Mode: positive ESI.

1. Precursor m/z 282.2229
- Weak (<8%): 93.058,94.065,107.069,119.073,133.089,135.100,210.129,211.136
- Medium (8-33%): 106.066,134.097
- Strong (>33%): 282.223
[M+H]+ of C20H27N; best candidate, uncertain: N-phenyl-4-(2,4,4-trimethylpentan-2-yl)aniline, CC(C)(C)CC(C)(C)c1ccc(Nc2ccccc2)cc1. Likely class: Benzene and substituted derivatives. It comes off at 19.0 min.
Peak formulas, by exact mass: 93.058 C6H7N+•; 94.065 C6H8N+ loss of C14H20; 106.066 C7H8N+ loss of C13H20; 134.097 C9H12N+ loss of C11H16; 210.129 C15H16N+ loss of C5H12; 282.223 C20H28N+ (precursor)
Ranked candidates for C20H27N [M+H]+: N-phenyl-4-(2,4,4-trimethylpentan-2-yl)aniline, CC(C)(C)CC(C)(C)c1ccc(Nc2ccccc2)cc1: 0.55; DBDPA, CC(C)(C)c1ccc(Nc2ccc(C(C)(C)C)cc2)cc1: 0.10; 4-(2-methylheptan-2-yl)-N-phenylaniline, CCCCCC(C)(C)c1ccc(Nc2ccccc2)cc1: 0.06; not listed: 0.29

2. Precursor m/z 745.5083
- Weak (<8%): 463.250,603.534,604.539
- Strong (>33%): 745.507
Likely formula C38H74O12 ([M+Na]+, ion C38H74NaO12+). Another ion of the same compound would help confirm this. It comes off at 20.0 min.
Peak formulas, by exact mass: 463.250 C20H40NaO10+; 745.507 C38H74NaO12+ (precursor)

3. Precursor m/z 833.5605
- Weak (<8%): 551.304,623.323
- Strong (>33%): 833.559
[M+Na]+ of C42H82O14; a weak lead is CCCCCCCCC=CCCCCCCCC(=O)OCCOCCOCCOCCOCCOCCOCCOCCOCCOCCOCCOCCO or something close to it. Another ion of the same compound would help confirm this. It comes off at 20.0 min.
Peak formulas, by exact mass: 551.304 C24H48NaO12+; 623.323 C27H52NaO14+; 833.559 C42H82NaO14+ (precursor)

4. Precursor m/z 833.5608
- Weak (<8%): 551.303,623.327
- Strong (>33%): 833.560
[M+Na]+ of C42H82O14; a weak lead is CCCCCCCCC=CCCCCCCCC(=O)OCCOCCOCCOCCOCCOCCOCCOCCOCCOCCOCCOCCO or something close to it. Another ion of the same compound would help confirm this. It comes off at 20.0 min.
Peak formulas, by exact mass: 551.303 C24H48NaO12+; 623.327 C27H52NaO14+; 833.560 C42H82NaO14+ (precursor)

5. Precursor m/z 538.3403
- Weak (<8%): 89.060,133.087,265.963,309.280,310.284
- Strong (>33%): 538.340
By mass alone: 133.087 C6H13O3+, 89.060 C4H9O2+. Possible markers: 89.060 (polyethylene glycol unit). No confident formula. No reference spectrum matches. It comes off at 20.0 min.

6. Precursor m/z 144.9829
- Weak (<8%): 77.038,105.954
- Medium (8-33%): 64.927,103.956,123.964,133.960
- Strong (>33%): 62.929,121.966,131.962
Reads as inorganic or metal-containing ion. It comes off at 22.5 min.

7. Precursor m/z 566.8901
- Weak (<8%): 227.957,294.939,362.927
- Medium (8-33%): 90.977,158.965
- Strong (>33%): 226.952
Reads as inorganic or metal-containing ion. It comes off at 22.7 min.

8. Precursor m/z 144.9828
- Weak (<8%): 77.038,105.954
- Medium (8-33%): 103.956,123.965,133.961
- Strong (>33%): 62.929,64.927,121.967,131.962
Reads as inorganic or metal-containing ion. It comes off at 23.1 min.

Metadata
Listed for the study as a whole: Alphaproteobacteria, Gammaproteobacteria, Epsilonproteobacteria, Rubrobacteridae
Acquired on: maXis
Extract: acetone extract of biomass
Material: bacterial cells
Method: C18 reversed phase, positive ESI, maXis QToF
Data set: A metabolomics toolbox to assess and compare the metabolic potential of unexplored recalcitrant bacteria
